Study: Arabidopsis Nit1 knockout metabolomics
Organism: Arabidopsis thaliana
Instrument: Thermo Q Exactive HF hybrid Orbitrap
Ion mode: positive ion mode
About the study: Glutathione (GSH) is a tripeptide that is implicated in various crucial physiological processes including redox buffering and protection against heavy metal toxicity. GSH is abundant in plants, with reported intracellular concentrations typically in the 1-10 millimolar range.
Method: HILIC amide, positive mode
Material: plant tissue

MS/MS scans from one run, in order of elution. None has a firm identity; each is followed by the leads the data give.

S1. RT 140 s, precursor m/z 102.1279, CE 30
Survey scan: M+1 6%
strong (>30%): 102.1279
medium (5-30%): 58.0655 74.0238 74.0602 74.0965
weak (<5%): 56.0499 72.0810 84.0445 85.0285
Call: Ion C6H16N+, likely [M+H]+ of C6H15N; structure open.

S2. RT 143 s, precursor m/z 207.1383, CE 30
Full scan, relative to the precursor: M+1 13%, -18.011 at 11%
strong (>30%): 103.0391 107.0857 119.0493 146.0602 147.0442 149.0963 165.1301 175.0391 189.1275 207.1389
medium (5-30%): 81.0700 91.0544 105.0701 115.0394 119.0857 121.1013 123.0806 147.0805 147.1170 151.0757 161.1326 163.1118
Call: Composition C13H19O2+; not identified further. Possibly formed in the source.

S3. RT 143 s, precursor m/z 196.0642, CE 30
strong (>30%): 196.0642 [precursor]
medium (5-30%): 100.0758 [C5H10NO+ methylene-morpholinium]
weak (<5%): 81.0699 [C6H9+] 84.0448 [C4H6NO+] 95.0857 114.0916 [C6H12NO+ (H2O3S lost)]
Call: [M+H]+ of C6H13NO4S, probably MES, O=S(=O)(O)CCN1CCOCC1. The spectrum may be mixed.
Structure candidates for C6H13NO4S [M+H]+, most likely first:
- MES, O=S(=O)(O)CCN1CCOCC1 0.74
- other 0.26

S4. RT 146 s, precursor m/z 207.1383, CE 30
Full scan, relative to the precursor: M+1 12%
strong (>30%): 107.0856 [C8H11+] 119.0493 [C8H7O+ (C5H12O lost)] 147.0442 149.0963 [C10H13O+ (C3H6O lost)] 165.1277 [C11H17O+ (C2H2O lost)] 175.0393 207.1382 [precursor]
medium (5-30%): 81.0700 [C6H9+] 91.0544 [C7H7+] 95.0493 [C6H7O+] 105.0336 [C7H5O+] 105.0701 [C8H9+] 119.0857 [C9H11+ (C4H8O2 lost)] 121.1013 [C9H13+ (C4H6O2 lost)] 123.0807 [C8H11O+ (C5H8O lost)] 131.0857 [C10H11+ (C3H8O2 lost)] 147.1170 [C11H15+ (C2H4O2 lost)] 151.0757 [C9H11O2+ (C4H8 lost)] 157.0398 163.1120 [C11H15O+ (C2H4O lost)] 179.0707 189.1277 [C13H17O+ (H2O lost)]
Call: Composition C13H19O2+; not identified further. Possibly formed in the source.

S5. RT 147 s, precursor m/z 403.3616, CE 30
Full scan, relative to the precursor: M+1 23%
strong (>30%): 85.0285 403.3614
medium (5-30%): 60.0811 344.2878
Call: Fragments with one fitting formula: 85.0285 C4H5O2+, 60.0811 C3H10N+.

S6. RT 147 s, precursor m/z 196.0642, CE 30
strong (>30%): 196.0643 [precursor]
medium (5-30%): 100.0758 [C5H10NO+ methylene-morpholinium]
weak (<5%): 81.0699 [C6H9+] 84.0445 [C4H6NO+] 95.0861 114.0917 [C6H12NO+ (H2O3S lost)]
Call: [M+H]+ of C6H13NO4S, probably MES, O=S(=O)(O)CCN1CCOCC1. The spectrum may be mixed.
Structure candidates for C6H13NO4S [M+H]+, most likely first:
- MES, O=S(=O)(O)CCN1CCOCC1 0.74
- other 0.26

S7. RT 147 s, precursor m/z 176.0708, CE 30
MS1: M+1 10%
strong (>30%): 132.0809 [C9H10N+ (CO2 lost)] 176.0708 [precursor]
medium (5-30%): 117.0574 158.0602 [C10H8NO+ (H2O lost)]
weak (<5%): 130.0652 [C9H8N+ (CH2O2 lost)]
Call: [M+H]+ of C10H9NO2; best candidate, uncertain: 1-Methylindole-3-carboxylic acid, Cn1cc(C(=O)O)c2ccccc21.
Structure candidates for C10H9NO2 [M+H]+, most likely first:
- 1-Methylindole-3-carboxylic acid, Cn1cc(C(=O)O)c2ccccc21 0.51
- other 0.49

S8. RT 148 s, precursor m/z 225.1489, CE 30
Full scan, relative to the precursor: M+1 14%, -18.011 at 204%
strong (>30%): 95.0494 [C6H7O+] 99.0443 [C5H7O2+] 107.0857 [C8H11+] 119.0495 [C8H7O+] 121.1012 [C9H13+] 139.9149 147.0443 149.0963 [C10H13O+ (C3H8O2 lost)] 165.1277 [C11H17O+ (C2H4O2 lost)] 175.0391 183.1382 [C11H19O2+ (C2H2O lost)] 207.0651 207.1381 [C13H19O2+ (H2O lost)] 225.1485 [precursor]
medium (5-30%): 97.0650 [C6H9O+] 105.0336 [C7H5O+] 123.0806 [C8H11O+] 123.1169 [C9H15+] 167.1072 [C10H15O2+ (C3H6O lost)] 179.0702 181.0498 189.1276 [C13H17O+ (2 H2O lost)]
Call: Ion C13H21O3+, likely [M+H]+ of C13H20O3; structure open.

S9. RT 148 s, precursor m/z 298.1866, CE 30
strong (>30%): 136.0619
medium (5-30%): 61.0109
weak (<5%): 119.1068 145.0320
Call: Composition C12H28NO7+; not identified further. This scan alone may not settle the call. The spectrum may be mixed.

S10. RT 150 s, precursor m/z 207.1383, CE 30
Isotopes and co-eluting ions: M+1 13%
strong (>30%): 81.0701 [C6H9+] 107.0857 [C8H11+] 119.0493 [C8H7O+ (C5H12O lost)] 147.0443 147.1171 [C11H15+ (C2H4O2 lost)] 149.0964 [C10H13O+ (C3H6O lost)] 165.1276 [C11H17O+ (C2H2O lost)] 175.0393 189.1279 [C13H17O+ (H2O lost)] 207.1383 [precursor]
medium (5-30%): 69.0336 [C4H5O+] 85.0649 [C5H9O+] 91.0546 [C7H7+] 95.0494 [C6H7O+] 105.0702 [C8H9+] 119.0857 [C9H11+ (C4H8O2 lost)] 121.1015 [C9H13+ (C4H6O2 lost)] 123.0808 [C8H11O+ (C5H8O lost)] 131.0857 [C10H11+ (C3H8O2 lost)] 151.0757 [C9H11O2+ (C4H8 lost)] 163.1121 [C11H15O+ (C2H4O lost)] 171.1171 [C13H15+ (2 H2O lost)]
Call: Composition C13H19O2+; not identified further.
Structure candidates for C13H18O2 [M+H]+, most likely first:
- 3,5,5-trimethyl-4-[(E)-3-oxobut-1-enyl]cyclohex-2-en-1-one, CC(=O)C=CC1C(C)=CC(=O)CC1(C)C 0.08
- 4-Oxo-b-ionone, CC(=O)C=CC1=C(C)C(=O)CCC1(C)C 0.03
- other 0.89

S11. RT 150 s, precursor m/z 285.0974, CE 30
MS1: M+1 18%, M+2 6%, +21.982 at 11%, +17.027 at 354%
strong (>30%): 85.0285 [C4H5O2+] 123.0442 [C7H7O2+] 145.0498 [C6H9O4+]
medium (5-30%): 61.0287 [C2H5O2+] 69.0337 [C4H5O+] 79.0544 [C6H7+] 91.0391 [C3H7O3+] 97.0286 [C5H5O2+] 109.0285 [C6H5O2+] 127.0391 [C6H7O3+] 163.0604 [C6H11O5+]
weak (<5%): 73.0285 [C3H5O2+] 81.0337 87.0441 99.0441
Call: Tentatively Benzoyl-beta-D-glucoside, O=C(OC1OC(CO)C(O)C(O)C1O)c1ccccc1 or a related isomer (C13H16O7, [M+H]+). Likely class: Organooxygen compounds.
Structure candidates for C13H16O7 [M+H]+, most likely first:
- Benzoyl-beta-D-glucoside, O=C(OC1OC(CO)C(O)C(O)C1O)c1ccccc1 0.64
- other 0.36

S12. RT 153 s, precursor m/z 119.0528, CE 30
strong (>30%): 55.0546 [C4H7+ (CH4OS lost)] 119.0527 [precursor]
medium (5-30%): 57.0702 [C4H9+ (CH2OS lost)] 61.0843 62.0922 65.0058 [CH5OS+ (C4H6 lost)] 91.0544 117.0699
weak (<5%): 53.0392 91.0213 [C3H7OS+ (C2H4 lost)] 103.0550 104.0621
Call: Ion C5H11OS+, likely [M+H]+ of C5H10OS; structure open. This scan alone may not settle the call. The spectrum may be mixed.

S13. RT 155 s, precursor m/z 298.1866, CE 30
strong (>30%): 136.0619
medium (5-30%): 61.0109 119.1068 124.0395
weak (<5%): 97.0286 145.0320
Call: Composition C12H28NO7+; not identified further. This scan alone may not settle the call. The spectrum may be mixed.

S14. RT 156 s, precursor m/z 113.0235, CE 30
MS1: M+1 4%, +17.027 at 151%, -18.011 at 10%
strong (>30%): 95.0129 [C5H3O2+ (H2O lost)] 113.0235 [precursor]
medium (5-30%): 69.0338 [C4H5O+ (CO2 lost)]
Call: [M+H]+ of C5H4O3, probably 2-Furoic acid, O=C(O)c1ccco1.
Structure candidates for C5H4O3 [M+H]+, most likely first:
- 2-Furoic acid, O=C(O)c1ccco1 0.80
- other 0.20

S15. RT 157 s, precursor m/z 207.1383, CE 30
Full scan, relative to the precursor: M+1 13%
strong (>30%): 81.0700 [C6H9+] 107.0857 [C8H11+] 147.1170 [C11H15+ (C2H4O2 lost)] 149.0963 [C10H13O+ (C3H6O lost)] 162.0551 165.1276 [C11H17O+ (C2H2O lost)] 175.0392 207.1382 [precursor]
medium (5-30%): 91.0543 [C7H7+] 95.0493 [C6H7O+] 105.0701 [C8H9+] 119.0493 [C8H7O+ (C5H12O lost)] 119.0858 [C9H11+ (C4H8O2 lost)] 121.1013 [C9H13+ (C4H6O2 lost)] 123.0807 [C8H11O+ (C5H8O lost)] 131.0856 [C10H11+ (C3H8O2 lost)] 147.0443 151.0757 [C9H11O2+ (C4H8 lost)] 161.1328 [C12H17+ (CH2O2 lost)] 171.1167 [C13H15+ (2 H2O lost)] 189.1275 [C13H17O+ (H2O lost)] 190.0502
Call: Composition C13H19O2+; not identified further. Possibly formed in the source.

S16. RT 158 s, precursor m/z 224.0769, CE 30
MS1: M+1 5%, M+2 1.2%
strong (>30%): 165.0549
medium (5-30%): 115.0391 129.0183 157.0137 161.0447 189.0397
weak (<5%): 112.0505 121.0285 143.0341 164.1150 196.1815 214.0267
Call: Ion formula probably C7H14NO7+. Some main peaks are unassigned, so the spectrum may be mixed.

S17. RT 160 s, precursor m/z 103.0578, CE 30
strong (>30%): 61.0110 [C2H5S+ (C3H6 lost)] 103.0578 [precursor]
medium (5-30%): 74.0967 75.0999
weak (<5%): 55.0547 [C4H7+ (CH4S lost)] 60.0812 61.0845
Call: Ion formula probably C5H11S+. The call may need more than this one scan. The spectrum may be mixed.
Structure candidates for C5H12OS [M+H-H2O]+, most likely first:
- 4-methylsulanylbutan-2-ol, CSCCC(C)O 0.15
- 4-(Methylthio)butanol, CSCCCCO 0.05
- other 0.80

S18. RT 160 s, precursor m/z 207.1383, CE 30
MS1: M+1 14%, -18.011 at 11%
strong (>30%): 121.1014 [C9H13+ (C4H6O2 lost)] 147.0442 149.0964 [C10H13O+ (C3H6O lost)] 162.0551 175.0392 207.1382 [precursor]
medium (5-30%): 81.0701 [C6H9+] 91.0544 [C7H7+] 105.0701 [C8H9+] 107.0857 [C8H11+] 119.0493 [C8H7O+ (C5H12O lost)] 119.0856 [C9H11+ (C4H8O2 lost)] 123.0807 [C8H11O+ (C5H8O lost)] 131.0856 [C10H11+ (C3H8O2 lost)] 147.1169 [C11H15+ (C2H4O2 lost)] 151.0757 [C9H11O2+ (C4H8 lost)] 161.1327 [C12H17+ (CH2O2 lost)] 165.1276 [C11H17O+ (C2H2O lost)] 171.1170 [C13H15+ (2 H2O lost)] 189.1276 [C13H17O+ (H2O lost)] 190.0501
weak (<5%): 145.1015 [C11H13+ (C2H6O2 lost)]
Call: Composition C13H19O2+; not identified further. Possibly formed in the source.

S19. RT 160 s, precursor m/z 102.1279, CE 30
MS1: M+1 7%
strong (>30%): 102.1279 [precursor]
medium (5-30%): 58.0655 [C3H8N+ (C3H8 lost)] 60.0812 [C3H10N+ (C3H6 lost)] 74.0965 [C4H12N+ (C2H4 lost)]
weak (<5%): 72.0810 [C4H10N+ (C2H6 lost)]
Call: Ion C6H16N+, likely [M+H]+ of C6H15N; structure open.
Structure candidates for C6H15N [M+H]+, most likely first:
- Triethylamine, CCN(CC)CC 0.44
- other 0.56

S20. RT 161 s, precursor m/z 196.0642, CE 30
strong (>30%): 196.0643 [precursor]
medium (5-30%): 100.0757 [C5H10NO+ methylene-morpholinium]
weak (<5%): 81.0700 [C6H9+] 84.0446 [C4H6NO+] 95.0858 114.0914 [C6H12NO+ (H2O3S lost)]
Call: [M+H]+ of C6H13NO4S, probably MES, O=S(=O)(O)CCN1CCOCC1. The spectrum may be mixed.
Structure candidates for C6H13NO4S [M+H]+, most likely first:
- MES, O=S(=O)(O)CCN1CCOCC1 0.74
- other 0.26

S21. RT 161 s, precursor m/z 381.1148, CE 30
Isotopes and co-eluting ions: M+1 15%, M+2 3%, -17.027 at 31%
strong (>30%): 254.0663 [C11H12NO6+] 328.0667 [C13H14NO9+ (2 H2O + NH3 lost)] 346.0775 [C13H16NO10+ (H2O + NH3 lost)]
medium (5-30%): 110.0239 [C5H4NO2+] 170.0447 [C7H8NO4+] 194.0449 [C9H8NO4+] 270.0613 [C11H12NO7+]
weak (<5%): 210.0405 242.0666 282.0623 298.0572 310.0565
Call: Ion C13H21N2O11+, likely [M+NH4]+ of C13H17NO11; structure open.

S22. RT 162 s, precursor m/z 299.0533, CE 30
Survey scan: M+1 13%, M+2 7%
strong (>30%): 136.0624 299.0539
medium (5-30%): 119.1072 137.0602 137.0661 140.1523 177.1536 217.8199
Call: Composition C11H16KO7+; not identified further. Another ion of the same compound would help confirm this.
